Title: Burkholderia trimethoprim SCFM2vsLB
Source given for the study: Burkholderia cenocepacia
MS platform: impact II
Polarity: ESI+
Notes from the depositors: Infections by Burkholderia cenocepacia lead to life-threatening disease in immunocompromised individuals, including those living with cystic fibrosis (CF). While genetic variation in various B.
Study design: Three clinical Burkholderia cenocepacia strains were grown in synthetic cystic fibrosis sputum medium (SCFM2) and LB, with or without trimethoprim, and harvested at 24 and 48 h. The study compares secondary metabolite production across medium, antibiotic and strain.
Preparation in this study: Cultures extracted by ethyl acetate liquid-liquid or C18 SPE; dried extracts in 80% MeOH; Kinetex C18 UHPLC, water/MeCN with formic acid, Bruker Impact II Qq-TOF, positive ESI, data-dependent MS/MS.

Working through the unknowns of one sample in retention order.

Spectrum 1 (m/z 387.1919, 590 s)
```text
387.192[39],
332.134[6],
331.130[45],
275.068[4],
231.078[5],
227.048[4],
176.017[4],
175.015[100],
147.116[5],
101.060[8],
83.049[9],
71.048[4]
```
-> Precursor loses C4H8 to 331.130. Fragments with one fitting formula: 101.060 C5H9O2+, 83.049 C5H7O+. Tentative formulas, best first: C24H28NaO3+ (83% of fragment height). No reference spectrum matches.

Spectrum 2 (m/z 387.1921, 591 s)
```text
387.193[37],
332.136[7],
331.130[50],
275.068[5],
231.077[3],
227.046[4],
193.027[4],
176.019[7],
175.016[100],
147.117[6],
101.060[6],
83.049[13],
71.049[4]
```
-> Precursor loses C4H8 to 331.130. Fragments with one fitting formula: 147.117 C11H15+, 101.060 C5H9O2+, 83.049 C5H7O+. Tentative formulas, best first: C24H28NaO3+ (89% of fragment height). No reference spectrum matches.

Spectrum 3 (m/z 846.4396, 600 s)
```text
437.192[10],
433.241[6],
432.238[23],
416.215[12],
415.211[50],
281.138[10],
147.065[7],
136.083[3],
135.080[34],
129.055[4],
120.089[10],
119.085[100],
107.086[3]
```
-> Fragments with one fitting formula: 135.080 C9H11O+, 119.085 C9H11+. No confident formula. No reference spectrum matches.

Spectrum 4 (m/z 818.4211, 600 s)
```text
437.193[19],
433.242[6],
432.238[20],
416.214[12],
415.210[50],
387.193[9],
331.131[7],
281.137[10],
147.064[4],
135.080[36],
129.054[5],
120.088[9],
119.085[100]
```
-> Fragments with one fitting formula: 135.080 C9H11O+, 119.085 C9H11+. No confident formula. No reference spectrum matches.

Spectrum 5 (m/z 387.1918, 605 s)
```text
387.192[54] = precursor,
332.134[7],
331.130[61] = C15H24O6P+,
275.068[5] = C11H16O6P+,
231.078[5] = C10H16O4P+,
227.046[4] = C10H12O4P+,
176.018[5],
175.015[100] = C6H8O4P+,
147.116[6] = C11H15+,
83.049[10] = C5H7O+
```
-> Tentative composition C19H32O6P+. Confidence 0.66.
Candidates for C19H31O6P [M+H]+, with the chance of each: CC(C)(C)c1ccc(OP2(=O)OCC(CO)(CO)CO2)c(C(C)(C)C)c1 (in silico) 18%; something else 82%

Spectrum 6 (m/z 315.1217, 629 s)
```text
313.322[24],
172.169[11],
150.063[9],
149.059[100] = C9H9O2+ (*CCOC(=O)c1ccccc1),
142.159[9],
105.033[53] = C7H5O+ benzoyl,
81.069[3]
```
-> Likely Diethylene glycol dibenzoate, O=C(OCCOCCOC(=O)c1ccccc1)c1ccccc1 (C18H18O5, [M+H]+). Confidence 0.82.
Candidates for C18H18O5 [M+H]+, with the chance of each: Diethylene glycol dibenzoate, O=C(OCCOCCOC(=O)c1ccccc1)c1ccccc1 82%; something else 18%

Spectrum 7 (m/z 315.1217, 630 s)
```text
313.320[18],
172.169[7],
150.063[8],
149.060[100] = C9H9O2+ (*CCOC(=O)c1ccccc1),
142.159[7],
106.036[3],
105.033[48] = C7H5O+ benzoyl
```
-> Likely Diethylene glycol dibenzoate, O=C(OCCOCCOC(=O)c1ccccc1)c1ccccc1 (C18H18O5, [M+H]+). Confidence 0.83.
Candidates for C18H18O5 [M+H]+, with the chance of each: Diethylene glycol dibenzoate, O=C(OCCOCCOC(=O)c1ccccc1)c1ccccc1 83%; something else 17%

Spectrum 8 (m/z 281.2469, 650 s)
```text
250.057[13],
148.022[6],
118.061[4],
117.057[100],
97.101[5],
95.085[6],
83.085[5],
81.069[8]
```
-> Tentative composition C18H33O2+. The call may need more than this one scan. Some main peaks are unassigned, so the spectrum may be mixed.

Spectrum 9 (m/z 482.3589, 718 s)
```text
482.361[73] = precursor,
339.291[5],
184.073[42] = C5H15NO4P+,
125.000[25] = C2H6O4P+,
105.110[6],
104.107[100] = C5H14NO+,
86.096[25] = C5H12N+
```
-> Probably LPC O-16:0, C24H52NO6P, as [M+H]+. Confidence 0.74.

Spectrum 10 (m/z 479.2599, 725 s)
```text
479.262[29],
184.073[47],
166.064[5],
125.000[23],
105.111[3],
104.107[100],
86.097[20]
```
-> Fragments with one fitting formula: 104.107 C5H14NO+, 86.097 C5H12N+. Commonly read as 104.107 (choline), though other structures fit. No confident formula. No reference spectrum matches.

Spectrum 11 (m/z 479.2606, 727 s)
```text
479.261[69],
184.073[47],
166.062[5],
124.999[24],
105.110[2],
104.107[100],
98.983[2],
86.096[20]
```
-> Fragments with one fitting formula: 104.107 C5H14NO+, 86.096 C5H12N+. Commonly read as 104.107 (choline), though other structures fit. No confident formula. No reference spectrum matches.

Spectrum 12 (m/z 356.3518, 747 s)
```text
356.352[100] = precursor,
354.317[3],
338.342[7] = C22H44NO+,
106.086[16] = C4H12NO2+,
102.091[5] = C5H12NO+,
88.075[24] = C4H10NO+,
83.085[4] = C6H11+,
70.064[4] = C4H8N+,
69.069[2] = C5H9+
```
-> [M+H]+ of C22H45NO2; probably n-oleyldiethanolamine, CCCCCCCCC=CCCCCCCCCN(CCO)CCO or a near isomer. Confidence 0.70.
Candidates for C22H45NO2 [M+H]+, with the chance of each: n-oleyldiethanolamine, CCCCCCCCC=CCCCCCCCCN(CCO)CCO 70%; something else 30%

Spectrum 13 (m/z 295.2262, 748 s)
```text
278.219[19],
277.216[100] = C18H29O2+,
161.132[10] = C12H17+,
151.111[26] = C10H15O+,
107.086[14] = C8H11+,
105.070[11] = C8H9+,
95.086[11] = C7H11+,
95.049[21] = C6H7O+,
93.070[20] = C7H9+,
91.054[14] = C7H7+,
83.086[8] = C6H11+,
81.070[24] = C6H9+,
81.033[50] = C5H5O+,
79.054[19] = C6H7+
```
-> A weak lead: FA 18:3;O, C18H30O3, [M+H]+. Confidence 0.55.

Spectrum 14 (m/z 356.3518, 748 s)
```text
356.353[100] = precursor,
354.316[2],
338.342[7] = C22H44NO+,
106.086[13] = C4H12NO2+,
102.091[5] = C5H12NO+,
88.075[12] = C4H10NO+,
83.085[3] = C6H11+,
70.065[4] = C4H8N+,
69.070[2] = C5H9+
```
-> [M+H]+ of C22H45NO2; probably n-oleyldiethanolamine, CCCCCCCCC=CCCCCCCCCN(CCO)CCO or a near isomer. Confidence 0.70.
Candidates for C22H45NO2 [M+H]+, with the chance of each: n-oleyldiethanolamine, CCCCCCCCC=CCCCCCCCCN(CCO)CCO 70%; something else 30%

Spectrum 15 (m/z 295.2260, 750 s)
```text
278.219[17],
277.216[100] = C18H29O2+,
151.111[25] = C10H15O+,
109.101[8] = C8H13+,
107.085[16] = C8H11+,
105.069[14] = C8H9+,
95.085[17] = C7H11+,
95.049[25] = C6H7O+,
93.070[19] = C7H9+,
91.053[17] = C7H7+,
83.049[10] = C5H7O+,
81.070[24] = C6H9+,
81.033[46] = C5H5O+,
79.054[20] = C6H7+
```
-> A weak lead: FA 18:3;O, C18H30O3, [M+H]+. Confidence 0.55.

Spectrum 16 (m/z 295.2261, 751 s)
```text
278.220[17],
277.216[100] = C18H29O2+,
161.133[10] = C12H17+,
151.112[20] = C10H15O+,
133.101[10] = C10H13+,
107.085[13] = C8H11+,
105.071[11] = C8H9+,
95.086[10] = C7H11+,
95.049[23] = C6H7O+,
93.070[17] = C7H9+,
91.054[15] = C7H7+,
81.070[23] = C6H9+,
81.033[46] = C5H5O+,
79.054[17] = C6H7+
```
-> A weak lead: FA 18:3;O, C18H30O3, [M+H]+. Confidence 0.55.

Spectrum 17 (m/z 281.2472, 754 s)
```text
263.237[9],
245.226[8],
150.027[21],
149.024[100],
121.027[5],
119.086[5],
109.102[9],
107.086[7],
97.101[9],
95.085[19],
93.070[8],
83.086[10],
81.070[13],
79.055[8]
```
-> Ion formula C18H33O2+; adduct and structure open. A better scan would help confirm this. Some main peaks are unassigned, so the spectrum may be mixed.

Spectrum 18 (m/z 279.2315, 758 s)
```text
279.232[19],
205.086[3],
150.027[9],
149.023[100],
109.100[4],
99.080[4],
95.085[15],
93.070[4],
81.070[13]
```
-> Ion formula C18H31O2+; adduct and structure open. This ion alone may not settle the call. Some main peaks are unassigned, so the spectrum may be mixed.

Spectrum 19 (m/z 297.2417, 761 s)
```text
297.242[15] = precursor,
280.235[14],
279.231[100] = C18H31O2+,
277.217[17],
186.221[21],
169.123[15],
158.191[31],
121.101[14] = C9H13+,
109.102[22] = C8H13+,
99.081[15] = C6H11O+,
95.085[35] = C7H11+,
93.070[12] = C7H9+,
81.070[24] = C6H9+,
79.054[16] = C6H7+
```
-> C18H33O3+; most likely C18H32O3 as [M+H]+. No structure assigned. Likely class: Fatty Acyls. Confidence 0.88.

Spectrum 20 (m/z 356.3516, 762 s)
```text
356.353[100] = precursor,
354.314[2],
338.343[8] = C22H44NO+,
106.086[14] = C4H12NO2+,
102.091[7] = C5H12NO+,
97.102[2] = C7H13+,
88.076[22] = C4H10NO+,
83.086[4] = C6H11+,
70.065[5] = C4H8N+,
69.070[2] = C5H9+
```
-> [M+H]+ of C22H45NO2; probably n-oleyldiethanolamine, CCCCCCCCC=CCCCCCCCCN(CCO)CCO or a near isomer. Confidence 0.71.
Candidates for C22H45NO2 [M+H]+, with the chance of each: n-oleyldiethanolamine, CCCCCCCCC=CCCCCCCCCN(CCO)CCO 71%; something else 29%

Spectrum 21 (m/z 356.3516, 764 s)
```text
356.352[100] = precursor,
354.318[2],
339.344[2],
338.343[7],
106.086[14] = C4H12NO2+,
102.091[5] = C5H12NO+,
97.102[3] = C7H13+,
88.075[19] = C4H10NO+,
83.086[4] = C6H11+,
70.065[7] = C4H8N+,
69.069[2] = C5H9+
```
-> [M+H]+ of C22H45NO2; probably n-oleyldiethanolamine, CCCCCCCCC=CCCCCCCCCN(CCO)CCO or a near isomer. Confidence 0.71.
Candidates for C22H45NO2 [M+H]+, with the chance of each: n-oleyldiethanolamine, CCCCCCCCC=CCCCCCCCCN(CCO)CCO 71%; something else 29%

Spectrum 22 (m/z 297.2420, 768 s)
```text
280.235[18],
279.233[100],
251.237[47] = C17H31O+,
186.220[19],
183.138[94] = C11H19O2+,
169.158[15] = C11H21O+,
169.123[32] = C10H17O2+,
158.189[23],
123.117[14] = C9H15+,
109.101[20] = C8H13+,
107.085[18] = C8H11+,
95.086[48] = C7H11+,
93.070[16] = C7H9+,
81.070[45] = C6H9+
```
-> C18H33O3+; most likely C18H32O3 as [M+H]+. No structure assigned. Confidence 0.85.

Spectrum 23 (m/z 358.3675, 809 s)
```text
358.368[100] = precursor,
356.331[7],
340.356[6] = C22H46NO+,
299.258[19],
281.246[10],
106.086[14] = C4H12NO2+,
102.092[5] = C5H12NO+,
88.075[16] = C4H10NO+,
70.064[5] = C4H8N+
```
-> Tentative composition C22H48NO2+. Confidence 0.72.
Candidates, with the chance of each: Stearyldiethanolamine, CCCCCCCCCCCCCCCCCCN(CCO)CCO as [M+H]+ 9%; behenic-acid, CCCCCCCCCCCCCCCCCCCCCC(=O)O as [M+NH4]+ 4%; something else 87%

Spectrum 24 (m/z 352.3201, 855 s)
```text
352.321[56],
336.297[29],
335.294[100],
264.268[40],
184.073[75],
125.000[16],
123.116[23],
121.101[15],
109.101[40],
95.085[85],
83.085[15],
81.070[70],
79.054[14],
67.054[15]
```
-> Precursor loses NH3 to 335.294. Fragments with one fitting formula: 123.116 C9H15+, 121.101 C9H13+, 109.101 C8H13+, 95.085 C7H11+, 83.085 C6H11+, 81.070 C6H9+, 79.054 C6H7+, 67.054 C5H7+. No confident formula. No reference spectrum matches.

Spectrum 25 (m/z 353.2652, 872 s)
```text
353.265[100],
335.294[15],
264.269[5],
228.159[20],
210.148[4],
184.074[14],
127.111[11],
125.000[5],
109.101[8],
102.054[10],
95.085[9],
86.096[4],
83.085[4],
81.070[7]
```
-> Fragments with one fitting formula: 109.101 C8H13+, 102.054 C4H8NO2+, 95.085 C7H11+, 86.096 C5H12N+, 83.085 C6H11+, 81.070 C6H9+. No confident formula. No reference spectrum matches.

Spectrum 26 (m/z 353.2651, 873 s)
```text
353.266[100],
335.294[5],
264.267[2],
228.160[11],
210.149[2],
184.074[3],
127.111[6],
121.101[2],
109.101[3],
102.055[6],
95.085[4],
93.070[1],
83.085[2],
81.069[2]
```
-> Ion formula C19H38NaO4+; adduct and structure open. This ion alone may not settle the call.

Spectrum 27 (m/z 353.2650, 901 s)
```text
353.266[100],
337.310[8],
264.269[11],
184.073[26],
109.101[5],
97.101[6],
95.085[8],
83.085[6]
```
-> Fragments with one fitting formula: 109.101 C8H13+, 97.101 C7H13+, 95.085 C7H11+, 83.085 C6H11+. No confident formula. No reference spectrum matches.

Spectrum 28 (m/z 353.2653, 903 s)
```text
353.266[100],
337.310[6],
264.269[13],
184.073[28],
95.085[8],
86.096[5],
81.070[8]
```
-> Fragments with one fitting formula: 95.085 C7H11+, 86.096 C5H12N+, 81.070 C6H9+. No confident formula. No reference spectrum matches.

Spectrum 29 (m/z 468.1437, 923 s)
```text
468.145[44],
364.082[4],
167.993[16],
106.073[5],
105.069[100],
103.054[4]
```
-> Fragments with one fitting formula: 105.069 C8H9+. Tentative formulas, best first: C16H26N3O13+ (100% of fragment height). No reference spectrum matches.
